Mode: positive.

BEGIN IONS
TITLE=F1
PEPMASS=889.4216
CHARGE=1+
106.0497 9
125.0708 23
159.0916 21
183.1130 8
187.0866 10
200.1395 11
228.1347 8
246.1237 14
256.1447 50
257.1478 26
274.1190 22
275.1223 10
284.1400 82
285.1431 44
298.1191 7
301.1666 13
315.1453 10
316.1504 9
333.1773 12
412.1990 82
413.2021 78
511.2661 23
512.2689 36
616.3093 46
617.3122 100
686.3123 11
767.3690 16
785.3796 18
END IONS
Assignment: Small ions: 159.0916 C10H11N2+, 125.0708 C6H9N2O+, 106.0497 C3H8NO3+. Elutes at 319 s.

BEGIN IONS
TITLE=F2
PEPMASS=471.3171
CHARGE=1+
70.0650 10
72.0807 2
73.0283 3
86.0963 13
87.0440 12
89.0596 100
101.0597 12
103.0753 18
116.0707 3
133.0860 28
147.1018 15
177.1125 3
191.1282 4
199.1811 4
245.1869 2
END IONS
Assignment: Small ions: 147.1018 C7H15O3+, 133.0860 C6H13O3+, 103.0753 C5H11O2+, 101.0597 C5H9O2+, 89.0596 C4H9O2+, 87.0440 C4H7O2+, 86.0963 C5H12N+, 70.0650 C4H8N+. Elutes at 322 s.

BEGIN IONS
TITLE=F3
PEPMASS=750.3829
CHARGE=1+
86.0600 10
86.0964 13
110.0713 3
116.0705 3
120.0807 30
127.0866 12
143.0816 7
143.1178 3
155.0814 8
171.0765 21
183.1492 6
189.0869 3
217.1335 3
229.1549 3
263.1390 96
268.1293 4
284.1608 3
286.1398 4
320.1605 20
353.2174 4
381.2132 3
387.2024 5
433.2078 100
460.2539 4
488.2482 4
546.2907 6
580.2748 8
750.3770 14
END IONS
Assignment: Small ions: 171.0765 C7H11N2O3+, 143.0816 C6H11N2O2+, 120.0807 C8H10N+, 86.0964 C5H12N+, 86.0600 C4H8NO+. Elutes at 317 s.

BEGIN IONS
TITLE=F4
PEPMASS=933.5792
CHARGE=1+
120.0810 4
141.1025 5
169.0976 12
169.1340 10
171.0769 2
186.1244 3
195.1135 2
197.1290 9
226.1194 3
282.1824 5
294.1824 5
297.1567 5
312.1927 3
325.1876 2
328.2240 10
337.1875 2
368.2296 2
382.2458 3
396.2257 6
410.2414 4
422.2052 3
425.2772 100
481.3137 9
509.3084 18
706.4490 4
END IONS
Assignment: Small ions: 169.1340 C9H17N2O+, 169.0976 C8H13N2O2+, 141.1025 C7H13N2O+. Elutes at 328 s.

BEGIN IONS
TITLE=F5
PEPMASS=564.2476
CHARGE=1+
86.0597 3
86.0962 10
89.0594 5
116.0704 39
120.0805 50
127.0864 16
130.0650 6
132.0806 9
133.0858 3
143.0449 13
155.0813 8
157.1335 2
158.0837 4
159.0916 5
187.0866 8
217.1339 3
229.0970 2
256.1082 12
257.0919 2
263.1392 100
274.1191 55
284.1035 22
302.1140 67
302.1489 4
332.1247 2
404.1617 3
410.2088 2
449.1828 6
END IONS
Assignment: Small ions: 159.0916 C10H11N2+, 143.0449 C5H7N2O3+, 132.0806 C9H10N+, 130.0650 C9H8N+, 120.0805 C8H10N+, 116.0704 C5H10NO2+, 86.0962 C5H12N+. Elutes at 325 s.

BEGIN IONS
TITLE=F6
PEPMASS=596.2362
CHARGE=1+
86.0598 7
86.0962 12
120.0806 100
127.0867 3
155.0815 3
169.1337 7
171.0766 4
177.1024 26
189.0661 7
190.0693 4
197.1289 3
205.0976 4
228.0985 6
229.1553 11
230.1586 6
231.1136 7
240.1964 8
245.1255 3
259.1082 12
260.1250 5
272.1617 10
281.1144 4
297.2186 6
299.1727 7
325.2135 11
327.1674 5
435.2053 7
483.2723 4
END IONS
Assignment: Small ions: 169.1337 C9H17N2O+, 120.0806 C8H10N+, 86.0962 C5H12N+, 86.0598 C4H8NO+. Elutes at 316 s.

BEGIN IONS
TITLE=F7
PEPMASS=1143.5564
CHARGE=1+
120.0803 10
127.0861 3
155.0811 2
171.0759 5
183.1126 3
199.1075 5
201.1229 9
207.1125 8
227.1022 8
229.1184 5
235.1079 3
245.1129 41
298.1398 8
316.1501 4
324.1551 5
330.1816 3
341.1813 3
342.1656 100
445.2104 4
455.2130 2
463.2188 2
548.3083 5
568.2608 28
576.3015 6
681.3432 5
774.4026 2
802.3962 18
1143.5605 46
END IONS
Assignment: Small ions: 171.0759 C7H11N2O3+, 120.0803 C8H10N+. Elutes at 327 s.

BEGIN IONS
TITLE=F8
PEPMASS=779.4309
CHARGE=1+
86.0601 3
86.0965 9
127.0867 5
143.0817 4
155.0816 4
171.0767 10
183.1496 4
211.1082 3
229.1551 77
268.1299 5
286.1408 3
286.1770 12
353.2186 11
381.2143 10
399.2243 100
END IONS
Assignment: Small ions: 171.0767 C7H11N2O3+, 86.0965 C5H12N+. Elutes at 330 s.

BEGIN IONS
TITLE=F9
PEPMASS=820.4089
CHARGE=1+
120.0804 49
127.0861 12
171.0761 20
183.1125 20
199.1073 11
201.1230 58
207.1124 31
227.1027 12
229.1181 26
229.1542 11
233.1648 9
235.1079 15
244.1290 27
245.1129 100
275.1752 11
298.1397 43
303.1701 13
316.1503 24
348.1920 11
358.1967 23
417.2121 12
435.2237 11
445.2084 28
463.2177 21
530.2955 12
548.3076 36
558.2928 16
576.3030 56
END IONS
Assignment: Small ions: 171.0761 C7H11N2O3+, 120.0804 C8H10N+. Elutes at 323 s.

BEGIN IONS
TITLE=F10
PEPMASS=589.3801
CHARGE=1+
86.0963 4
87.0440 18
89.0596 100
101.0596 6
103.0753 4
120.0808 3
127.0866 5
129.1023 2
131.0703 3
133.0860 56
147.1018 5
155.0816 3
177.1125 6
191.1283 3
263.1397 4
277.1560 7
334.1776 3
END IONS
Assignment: Likely formula C27H56O13 ([M+H]+, ion C27H57O13+). Likely class: Organooxygen compounds. Elutes at 316 s.
Peak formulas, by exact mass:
  177.1125 = C8H17O4+
  147.1018 = C7H15O3+
  133.0860 = C6H13O3+
  103.0753 = C5H11O2+
  101.0596 = C5H9O2+
  89.0596 = C4H9O2+
  87.0440 = C4H7O2+

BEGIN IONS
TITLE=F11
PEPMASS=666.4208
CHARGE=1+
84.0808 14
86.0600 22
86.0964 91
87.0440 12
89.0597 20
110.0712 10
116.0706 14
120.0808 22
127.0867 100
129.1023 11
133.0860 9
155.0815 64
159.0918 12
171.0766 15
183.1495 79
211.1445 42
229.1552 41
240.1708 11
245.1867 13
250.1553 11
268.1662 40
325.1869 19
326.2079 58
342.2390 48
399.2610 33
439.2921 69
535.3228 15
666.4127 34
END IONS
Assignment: Tentative composition C32H56N7O8+. This scan alone may not settle the call. Elutes at 318 s.
Peak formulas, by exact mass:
  666.4127 = C32H56N7O8+ precursor
  535.3228 = C26H43N6O6+
  439.2921 = C22H39N4O5+
  399.2610 = C19H35N4O5+
  268.1662 = C13H22N3O3+
  250.1553 = C13H20N3O2+
  245.1867 = C12H25N2O3+
  240.1708 = C12H22N3O2+
  229.1552 = C11H21N2O3+
  211.1445 = C11H19N2O2+
  183.1495 = C10H19N2O+
  171.0766 = C7H11N2O3+
  159.0918 = C10H11N2+
  129.1023 = C6H13N2O+
  120.0808 = C8H10N+
  116.0706 = C5H10NO2+
  110.0712 = C5H8N3+
  87.0440 = C4H7O2+
  86.0964 = C5H12N+
  86.0600 = C4H8NO+
  84.0808 = C5H10N+

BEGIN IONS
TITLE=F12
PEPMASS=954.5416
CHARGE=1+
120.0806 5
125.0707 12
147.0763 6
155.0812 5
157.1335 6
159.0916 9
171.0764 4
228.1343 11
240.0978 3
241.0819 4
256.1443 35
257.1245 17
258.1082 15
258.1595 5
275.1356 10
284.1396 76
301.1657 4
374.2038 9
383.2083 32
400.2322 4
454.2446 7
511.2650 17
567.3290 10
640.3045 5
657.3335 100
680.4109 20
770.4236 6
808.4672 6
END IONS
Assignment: Small ions: 159.0916 C10H11N2+, 157.1335 C8H17N2O+, 147.0763 C5H11N2O3+. Elutes at 326 s.

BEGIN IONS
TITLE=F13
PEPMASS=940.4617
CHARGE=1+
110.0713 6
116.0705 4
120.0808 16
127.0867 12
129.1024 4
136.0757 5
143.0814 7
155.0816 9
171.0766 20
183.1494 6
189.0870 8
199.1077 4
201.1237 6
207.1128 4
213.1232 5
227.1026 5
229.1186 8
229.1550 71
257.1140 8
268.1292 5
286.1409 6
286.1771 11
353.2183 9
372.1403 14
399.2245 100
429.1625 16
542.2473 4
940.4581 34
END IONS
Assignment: Small ions: 171.0766 C7H11N2O3+, 143.0814 C6H11N2O2+, 136.0757 C8H10NO+, 120.0808 C8H10N+, 110.0713 C5H8N3+. Elutes at 317 s.

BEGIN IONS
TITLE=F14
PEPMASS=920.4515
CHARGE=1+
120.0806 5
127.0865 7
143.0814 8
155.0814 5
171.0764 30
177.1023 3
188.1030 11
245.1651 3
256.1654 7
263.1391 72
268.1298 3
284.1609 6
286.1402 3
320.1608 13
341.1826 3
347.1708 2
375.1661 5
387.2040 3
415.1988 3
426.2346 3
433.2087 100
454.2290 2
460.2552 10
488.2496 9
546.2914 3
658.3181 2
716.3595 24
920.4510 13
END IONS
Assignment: Likely formula C45H61N9O12 ([M+H]+, ion C45H62N9O12+). Elutes at 326 s.
Peak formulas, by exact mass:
  920.4510 = C45H62N9O12+ precursor
  263.1391 = C14H19N2O3+
  256.1654 = C12H22N3O3+
  188.1030 = C7H14N3O3+
  171.0764 = C7H11N2O3+
  143.0814 = C6H11N2O2+
  120.0806 = C8H10N+

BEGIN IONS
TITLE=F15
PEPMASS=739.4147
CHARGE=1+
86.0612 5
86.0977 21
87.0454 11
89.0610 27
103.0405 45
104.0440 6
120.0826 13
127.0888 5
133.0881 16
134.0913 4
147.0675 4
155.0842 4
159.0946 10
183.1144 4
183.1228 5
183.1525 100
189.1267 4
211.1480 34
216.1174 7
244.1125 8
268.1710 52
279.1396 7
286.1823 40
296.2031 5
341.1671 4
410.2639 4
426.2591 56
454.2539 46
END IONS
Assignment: Tentative composition C37H55N8O8+. This scan alone may not settle the call. Elutes at 323 s.

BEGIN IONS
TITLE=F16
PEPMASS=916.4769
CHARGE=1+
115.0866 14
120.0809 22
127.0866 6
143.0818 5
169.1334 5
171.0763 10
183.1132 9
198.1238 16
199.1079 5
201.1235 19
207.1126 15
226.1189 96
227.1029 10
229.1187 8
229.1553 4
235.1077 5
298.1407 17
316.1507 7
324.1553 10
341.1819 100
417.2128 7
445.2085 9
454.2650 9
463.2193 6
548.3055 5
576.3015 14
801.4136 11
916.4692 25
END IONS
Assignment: Small ions: 171.0763 C7H11N2O3+, 169.1334 C9H17N2O+, 143.0818 C6H11N2O2+, 120.0809 C8H10N+, 115.0866 C5H11N2O+. Elutes at 321 s.

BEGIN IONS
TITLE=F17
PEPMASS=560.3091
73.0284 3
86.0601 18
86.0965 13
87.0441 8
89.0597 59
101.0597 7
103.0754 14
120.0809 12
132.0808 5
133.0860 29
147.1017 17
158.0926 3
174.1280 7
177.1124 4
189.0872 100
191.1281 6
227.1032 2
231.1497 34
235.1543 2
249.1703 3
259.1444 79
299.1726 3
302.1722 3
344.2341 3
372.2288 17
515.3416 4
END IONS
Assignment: Tentative composition C28H42N5O7+. Elutes at 328 s.
Peak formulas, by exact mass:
  372.2288 = C21H30N3O3+
  259.1444 = C15H19N2O2+
  231.1497 = C14H19N2O+
  191.1281 = C9H19O4+
  189.0872 = C7H13N2O4+
  174.1280 = C12H16N+
  147.1017 = C7H15O3+
  132.0808 = C9H10N+
  120.0809 = C8H10N+
  103.0754 = C5H11O2+
  101.0597 = C5H9O2+
  87.0441 = C4H7O2+
  86.0965 = C5H12N+
  86.0601 = C4H8NO+

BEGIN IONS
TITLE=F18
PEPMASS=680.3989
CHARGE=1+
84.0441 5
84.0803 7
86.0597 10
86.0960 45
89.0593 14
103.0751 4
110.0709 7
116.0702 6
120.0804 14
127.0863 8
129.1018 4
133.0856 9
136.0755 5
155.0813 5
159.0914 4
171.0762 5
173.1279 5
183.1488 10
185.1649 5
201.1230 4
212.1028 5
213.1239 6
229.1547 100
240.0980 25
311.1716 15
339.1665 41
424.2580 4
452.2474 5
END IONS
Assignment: Small ions: 171.0762 C7H11N2O3+, 120.0804 C8H10N+, 116.0702 C5H10NO2+, 110.0709 C5H8N3+, 89.0593 C4H9O2+, 86.0960 C5H12N+, 86.0597 C4H8NO+, 84.0803 C5H10N+, 84.0441 C4H6NO+. Elutes at 320 s.

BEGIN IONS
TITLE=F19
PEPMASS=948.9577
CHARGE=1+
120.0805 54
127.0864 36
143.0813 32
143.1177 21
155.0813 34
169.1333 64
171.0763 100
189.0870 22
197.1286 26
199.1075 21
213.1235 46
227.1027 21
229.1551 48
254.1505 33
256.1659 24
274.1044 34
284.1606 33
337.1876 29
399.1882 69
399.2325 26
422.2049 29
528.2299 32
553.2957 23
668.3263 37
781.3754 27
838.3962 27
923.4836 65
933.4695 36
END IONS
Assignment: Small ions: 171.0763 C7H11N2O3+, 143.0813 C6H11N2O2+, 120.0805 C8H10N+. Elutes at 326 s.

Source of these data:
Source: Burkholderia
Instrument: Orbitrap ID-X
Preparation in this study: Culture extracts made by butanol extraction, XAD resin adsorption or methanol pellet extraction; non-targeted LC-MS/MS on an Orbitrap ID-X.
Method: Orbitrap ID-X LC-MS/MS
Medium: 2S4G
Extract: XAD resin
Project: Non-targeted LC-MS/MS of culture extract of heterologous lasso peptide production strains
